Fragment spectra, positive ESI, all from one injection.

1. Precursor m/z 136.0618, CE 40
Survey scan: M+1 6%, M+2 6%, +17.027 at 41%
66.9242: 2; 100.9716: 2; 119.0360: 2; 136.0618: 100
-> Ion formula C5H6N5+; adduct and structure open. Observed at 55 s.

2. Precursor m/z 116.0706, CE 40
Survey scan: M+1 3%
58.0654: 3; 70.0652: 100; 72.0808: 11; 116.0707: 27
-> Likely formula C5H9NO2 ([M+H]+, ion C5H10NO2+). Class: Carboxylic acids and derivatives. Estimated probability 0.73. Observed at 53 s.
Possible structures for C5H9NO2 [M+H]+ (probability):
- Proline, O=C(O)C1CCCN1 34%
- Allylglycine, C=CCC(N)C(=O)O 4%
- none of these 62%
Peak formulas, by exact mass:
- 116.0707 = C5H10NO2+ precursor
- 72.0808 = C4H10N+
- 70.0652 = C4H8N+

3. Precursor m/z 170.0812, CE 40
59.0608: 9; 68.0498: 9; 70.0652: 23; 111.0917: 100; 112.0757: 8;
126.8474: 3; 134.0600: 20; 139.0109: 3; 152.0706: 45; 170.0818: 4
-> Ion formula C8H12NO3+; adduct and structure open. Some main peaks are unassigned, so the spectrum may be mixed. The spectrum may be mixed. Observed at 82 s.

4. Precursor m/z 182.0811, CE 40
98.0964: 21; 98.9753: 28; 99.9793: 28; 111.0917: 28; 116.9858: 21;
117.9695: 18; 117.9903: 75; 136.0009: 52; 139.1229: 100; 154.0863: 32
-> Losses from the precursor: CO to 154.0863. Fragments with one fitting formula: 154.0863 C8H12NO2+. The spectrum may be mixed. Observed at 44 s.

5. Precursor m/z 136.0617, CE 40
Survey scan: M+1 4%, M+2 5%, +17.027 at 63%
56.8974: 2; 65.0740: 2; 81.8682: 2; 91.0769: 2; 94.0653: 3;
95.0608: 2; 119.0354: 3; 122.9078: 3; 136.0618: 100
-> Best ion formula, uncertain: C5H6N5+. Observed at 31 s.

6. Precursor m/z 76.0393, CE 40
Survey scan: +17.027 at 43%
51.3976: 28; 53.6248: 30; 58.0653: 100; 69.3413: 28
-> Best ion formula, uncertain: C2H6NO2+. This scan alone may not settle the call. Some main peaks are unassigned, so the spectrum may be mixed. Observed at 58 s.

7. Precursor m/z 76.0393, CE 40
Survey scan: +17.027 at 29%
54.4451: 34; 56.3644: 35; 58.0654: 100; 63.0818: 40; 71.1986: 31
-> Best ion formula, uncertain: C2H6NO2+. This scan alone may not settle the call. Some main peaks are unassigned, so the spectrum may be mixed. Observed at 46 s.

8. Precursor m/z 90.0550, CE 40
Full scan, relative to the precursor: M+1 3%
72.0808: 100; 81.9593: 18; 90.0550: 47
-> Ion formula C3H8NO2+; adduct and structure open. This scan alone may not settle the call. Some main peaks are unassigned, so the spectrum may be mixed. Observed at 75 s.

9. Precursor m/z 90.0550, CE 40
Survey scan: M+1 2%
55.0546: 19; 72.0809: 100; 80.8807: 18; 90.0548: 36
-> Ion formula C3H8NO2+; adduct and structure open. Some main peaks are unassigned, so the spectrum may be mixed. Observed at 51 s.

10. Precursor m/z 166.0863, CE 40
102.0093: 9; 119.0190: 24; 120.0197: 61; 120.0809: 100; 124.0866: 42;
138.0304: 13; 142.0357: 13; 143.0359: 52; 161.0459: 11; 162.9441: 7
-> Tentatively Phenylalanine, NC(Cc1ccccc1)C(=O)O (C9H11NO2, [M+H]+). Estimated probability 0.52. The spectrum may be mixed. Observed at 80 s.
Possible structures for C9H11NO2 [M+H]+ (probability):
- Phenylalanine, NC(Cc1ccccc1)C(=O)O 52%
- phenyl-Alanine, CC(Nc1ccccc1)C(=O)O 4%
- none of these 44%
Peak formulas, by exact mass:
- 120.0809 = C8H10N+
- 120.0197 = C7H4O2+•

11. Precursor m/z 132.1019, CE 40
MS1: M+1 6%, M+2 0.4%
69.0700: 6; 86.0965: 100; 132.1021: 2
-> Likely formula C6H13NO2 ([M+H]+, ion C6H14NO2+). Class: Carboxylic acids and derivatives. Estimated probability 0.74. Observed at 51 s.
Possible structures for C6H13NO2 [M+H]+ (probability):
- Leucine, CC(C)CC(N)C(=O)O 34%
- Isoleucine, CCC(C)C(N)C(=O)O 8%
- Norleucine, CCCCC(N)C(=O)O 4%
- none of these 54%
Peak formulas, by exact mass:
- 132.1021 = C6H14NO2+ precursor
- 86.0965 = C5H12N+
- 69.0700 = C5H9+

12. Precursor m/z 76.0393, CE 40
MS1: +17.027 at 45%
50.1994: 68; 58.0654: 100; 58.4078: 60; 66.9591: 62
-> Ion formula C2H6NO2+; adduct and structure open. This scan alone may not settle the call. Some main peaks are unassigned, so the spectrum may be mixed. Observed at 82 s.

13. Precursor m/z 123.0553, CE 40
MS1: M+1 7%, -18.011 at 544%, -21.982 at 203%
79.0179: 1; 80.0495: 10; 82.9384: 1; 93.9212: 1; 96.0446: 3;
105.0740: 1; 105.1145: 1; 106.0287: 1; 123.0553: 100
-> [M+H]+ of C6H6N2O; a weak lead is Nicotinamide, NC(=O)c1cccnc1 or something close to it. Class: Pyridines and derivatives. Estimated probability 0.52. Observed at 77 s.
Possible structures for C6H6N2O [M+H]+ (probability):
- Nicotinamide, NC(=O)c1cccnc1 44%
- Isonicotinamide, NC(=O)c1ccncc1 3%
- none of these 53%
Peak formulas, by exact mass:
- 123.0553 = C6H7N2O+ precursor
- 106.0287 = C6H4NO+
- 96.0446 = C5H6NO+
- 80.0495 = C5H6N+
- 79.0179 = C5H3O+

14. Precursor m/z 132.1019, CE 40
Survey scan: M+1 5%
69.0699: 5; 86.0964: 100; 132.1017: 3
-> Likely formula C6H13NO2 ([M+H]+, ion C6H14NO2+). Class: Carboxylic acids and derivatives. Estimated probability 0.86. Observed at 27 s.
Possible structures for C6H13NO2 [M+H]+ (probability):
- Norleucine, CCCCC(N)C(=O)O 30%
- Leucine, CC(C)CC(N)C(=O)O 12%
- Isoleucine, CCC(C)C(N)C(=O)O 3%
- none of these 55%
Peak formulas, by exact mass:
- 132.1017 = C6H14NO2+ precursor
- 86.0964 = C5H12N+
- 69.0699 = C5H9+

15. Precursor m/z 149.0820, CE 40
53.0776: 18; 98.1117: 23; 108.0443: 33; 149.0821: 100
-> Best ion formula, uncertain: C7H9N4+. This scan alone may not settle the call. The spectrum may be mixed. Observed at 38 s.

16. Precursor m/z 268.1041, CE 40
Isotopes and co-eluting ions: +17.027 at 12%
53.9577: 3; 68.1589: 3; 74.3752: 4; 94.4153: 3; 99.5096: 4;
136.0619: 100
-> Ion formula C10H14N5O4+; adduct and structure open. This scan alone may not settle the call. Estimated probability 0.98. Observed at 81 s.
Possible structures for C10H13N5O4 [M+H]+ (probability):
- Adenosine, Nc1ncnc2c1ncn2C1OC(CO)C(O)C1O 25%
- 2-(hydroxymethyl)-5-(2-imino-1H-purin-9-yl)oxolane-3,4-diol, N=c1nc2c(c[nH]1)ncn2C1OC(CO)C(O)C1O 5%
- none of these 70%
Peak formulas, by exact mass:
- 136.0619 = C5H6N5+

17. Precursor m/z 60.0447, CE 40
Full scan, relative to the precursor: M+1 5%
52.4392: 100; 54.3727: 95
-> Ion formula C2H6NO+; adduct and structure open. May be an in-source fragment. Some main peaks are unassigned, so the spectrum may be mixed. Observed at 60 s.

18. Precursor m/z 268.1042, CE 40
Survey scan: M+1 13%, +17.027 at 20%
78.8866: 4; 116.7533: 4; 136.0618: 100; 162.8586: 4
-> Ion formula C10H14N5O4+; adduct and structure open. Estimated probability 1.00. Observed at 44 s.
Possible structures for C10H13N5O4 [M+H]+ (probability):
- Adenosine, Nc1ncnc2c1ncn2C1OC(CO)C(O)C1O 27%
- 2-(hydroxymethyl)-5-(2-imino-1H-purin-9-yl)oxolane-3,4-diol, N=c1nc2c(c[nH]1)ncn2C1OC(CO)C(O)C1O 6%
- none of these 67%
Peak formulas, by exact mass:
- 136.0618 = C5H6N5+

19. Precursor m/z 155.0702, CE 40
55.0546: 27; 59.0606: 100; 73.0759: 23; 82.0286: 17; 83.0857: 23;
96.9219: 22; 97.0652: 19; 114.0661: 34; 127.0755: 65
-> Best ion formula, uncertain: C8H11O3+. The spectrum may be mixed. Observed at 72 s.

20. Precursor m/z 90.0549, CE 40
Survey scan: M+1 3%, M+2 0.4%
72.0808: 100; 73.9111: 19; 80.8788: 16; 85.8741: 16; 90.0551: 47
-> Ion formula C3H8NO2+; adduct and structure open. Some main peaks are unassigned, so the spectrum may be mixed. Observed at 27 s.

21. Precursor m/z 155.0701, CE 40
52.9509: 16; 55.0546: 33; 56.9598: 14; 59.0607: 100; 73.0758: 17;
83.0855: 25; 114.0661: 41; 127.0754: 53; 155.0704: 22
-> Best ion formula, uncertain: C8H11O3+. The spectrum may be mixed. Observed at 36 s.

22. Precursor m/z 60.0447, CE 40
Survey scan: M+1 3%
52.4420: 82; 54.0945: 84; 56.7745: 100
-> Ion formula C2H6NO+; adduct and structure open. May be an in-source fragment. Some main peaks are unassigned, so the spectrum may be mixed. Observed at 72 s.

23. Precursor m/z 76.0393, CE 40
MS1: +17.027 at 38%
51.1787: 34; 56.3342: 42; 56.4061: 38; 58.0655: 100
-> Best ion formula, uncertain: C2H6NO2+. This scan alone may not settle the call. Some main peaks are unassigned, so the spectrum may be mixed. Observed at 34 s.

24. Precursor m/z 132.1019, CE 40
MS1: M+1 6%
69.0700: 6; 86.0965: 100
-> Likely formula C6H13NO2 ([M+H]+, ion C6H14NO2+). Estimated probability 0.81. Observed at 87 s.
Possible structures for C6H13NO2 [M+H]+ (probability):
- Leucine, CC(C)CC(N)C(=O)O 34%
- Isoleucine, CCC(C)C(N)C(=O)O 9%
- Norleucine, CCCCC(N)C(=O)O 4%
- none of these 53%
Peak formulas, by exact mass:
- 86.0965 = C5H12N+
- 69.0700 = C5H9+

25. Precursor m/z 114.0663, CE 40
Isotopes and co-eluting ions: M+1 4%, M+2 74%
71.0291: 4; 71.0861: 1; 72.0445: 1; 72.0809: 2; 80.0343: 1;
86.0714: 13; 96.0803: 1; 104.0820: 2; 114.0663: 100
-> Tentatively Creatinine, CN1CC(=O)NC1=N (C4H7N3O, [M+H]+). This scan alone may not settle the call. Estimated probability 0.52. Observed at 77 s.
Possible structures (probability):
- Creatinine, CN1CC(=O)NC1=N as [M+H]+ 52%
- Creatine, CN(CC(=O)O)C(=N)N as [M+H-H2O]+ 5%
- none of these 43%
Peak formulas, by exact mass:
- 114.0663 = C4H8N3O+ precursor
- 86.0714 = C3H8N3+
- 72.0445 = C3H6NO+

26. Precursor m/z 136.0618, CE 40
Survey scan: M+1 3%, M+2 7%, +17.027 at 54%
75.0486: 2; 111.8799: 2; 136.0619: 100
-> Best ion formula, uncertain: C5H6N5+. May be an in-source fragment. Observed at 79 s.

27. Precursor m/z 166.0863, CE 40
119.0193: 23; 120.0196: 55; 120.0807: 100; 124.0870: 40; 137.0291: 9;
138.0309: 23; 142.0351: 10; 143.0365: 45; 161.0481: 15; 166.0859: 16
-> Tentatively Phenylalanine, NC(Cc1ccccc1)C(=O)O (C9H11NO2, [M+H]+). The spectrum may be mixed. Observed at 44 s.

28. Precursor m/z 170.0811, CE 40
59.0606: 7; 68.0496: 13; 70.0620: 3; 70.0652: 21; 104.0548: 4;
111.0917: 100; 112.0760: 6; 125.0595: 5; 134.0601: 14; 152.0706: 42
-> Ion formula C8H12NO3+; adduct and structure open. This scan alone may not settle the call. Some main peaks are unassigned, so the spectrum may be mixed. The spectrum may be mixed. Observed at 46 s.

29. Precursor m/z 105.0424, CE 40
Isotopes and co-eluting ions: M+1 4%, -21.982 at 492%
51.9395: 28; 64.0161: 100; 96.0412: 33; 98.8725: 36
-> Best ion formula, uncertain: C4H6N2Na+. Estimated probability 0.52. Observed at 86 s.
Peak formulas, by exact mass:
- 64.0161 = C2H3NNa+

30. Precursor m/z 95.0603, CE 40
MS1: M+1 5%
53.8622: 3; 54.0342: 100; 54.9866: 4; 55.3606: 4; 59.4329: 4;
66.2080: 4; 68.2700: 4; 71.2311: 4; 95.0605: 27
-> Ion formula C5H7N2+; adduct and structure open. This scan alone may not settle the call. Estimated probability 0.98. Observed at 50 s.
Peak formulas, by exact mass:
- 95.0605 = C5H7N2+ precursor
- 54.0342 = C3H4N+

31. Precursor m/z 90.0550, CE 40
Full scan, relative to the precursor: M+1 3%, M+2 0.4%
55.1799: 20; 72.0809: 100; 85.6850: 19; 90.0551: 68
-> Ion formula C3H8NO2+; adduct and structure open. This scan alone may not settle the call. Some main peaks are unassigned, so the spectrum may be mixed. Observed at 63 s.

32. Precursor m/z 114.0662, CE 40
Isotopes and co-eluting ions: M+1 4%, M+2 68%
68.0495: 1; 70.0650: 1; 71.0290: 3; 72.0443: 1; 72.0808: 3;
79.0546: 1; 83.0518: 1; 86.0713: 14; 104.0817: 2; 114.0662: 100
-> Likely formula C4H7N3O ([M+H]+, ion C4H8N3O+). This scan alone may not settle the call. Estimated probability 0.73. Observed at 41 s.
Possible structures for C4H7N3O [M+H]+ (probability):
- Creatinine, CN1CC(=O)NC1=N 10%
- none of these 90%
Peak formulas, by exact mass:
- 114.0662 = C4H8N3O+ precursor
- 86.0713 = C3H8N3+
- 72.0443 = C3H6NO+

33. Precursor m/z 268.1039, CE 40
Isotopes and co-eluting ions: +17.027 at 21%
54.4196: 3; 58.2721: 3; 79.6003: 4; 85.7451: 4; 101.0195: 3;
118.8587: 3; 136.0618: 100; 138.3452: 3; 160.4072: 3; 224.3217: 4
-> Ion formula C10H14N5O4+; adduct and structure open. Estimated probability 0.99. Observed at 56 s.
Possible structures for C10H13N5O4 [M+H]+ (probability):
- Adenosine, Nc1ncnc2c1ncn2C1OC(CO)C(O)C1O 27%
- 2-(hydroxymethyl)-5-(2-imino-1H-purin-9-yl)oxolane-3,4-diol, N=c1nc2c(c[nH]1)ncn2C1OC(CO)C(O)C1O 6%
- Nc1nncc2c1ncn2C1OC(CO)C(O)C1O 3%
- none of these 64%
Peak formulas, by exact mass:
- 136.0618 = C5H6N5+

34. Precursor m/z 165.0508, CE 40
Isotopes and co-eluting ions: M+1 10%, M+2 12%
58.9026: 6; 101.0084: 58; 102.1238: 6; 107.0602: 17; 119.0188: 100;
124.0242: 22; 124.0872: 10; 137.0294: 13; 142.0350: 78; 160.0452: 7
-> Probably not a sample metabolite as such: magnesium adduct ion, MgC6H9N2O2+. Estimated probability 0.94. Observed at 50 s.

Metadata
Sample origin: Mus musculus
MS platform: Thermo Q Exactive Plus Orbitrap
Sample: time: 16 hours; material: bone marrow-derived macrophages; genotype: wild type; dose: 20 ng/mL; treatment: IL-4; chromatography: HILIC; XBridge Amide (100 x 4.6mm, 3.5um)
Dataset: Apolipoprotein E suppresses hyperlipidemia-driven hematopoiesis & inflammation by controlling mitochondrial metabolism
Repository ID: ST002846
